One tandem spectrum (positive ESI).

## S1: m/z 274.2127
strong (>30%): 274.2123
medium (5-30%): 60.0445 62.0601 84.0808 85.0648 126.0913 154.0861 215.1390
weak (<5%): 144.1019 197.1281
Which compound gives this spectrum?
Losses from the precursor: C3H9N to 215.1390. Ranked ion formulas (unconfirmed): C13H28N3O3+, score 0.78. If right, neutral C13H27N3O3, [M+H]+. Under C13H28N3O3+: main product ions: 215.1390 C10H19N2O3+, 197.1281 C10H17N2O2+, 144.1019 C7H14NO2+, 126.0913 C7H12NO+, 85.0648 C5H9O+, 84.0808 C5H10N+, 62.0601 C2H8NO+, 60.0445 C2H6NO+. tR 1.1 min.

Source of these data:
Study organism: Cyanobacteria
Instrument: Q Exactive
Study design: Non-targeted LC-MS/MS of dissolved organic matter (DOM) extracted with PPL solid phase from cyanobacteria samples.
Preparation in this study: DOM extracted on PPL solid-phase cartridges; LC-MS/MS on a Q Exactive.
Run details: material: dissolved organic matter PPL extract; extract: PPL solid phase extraction
Title: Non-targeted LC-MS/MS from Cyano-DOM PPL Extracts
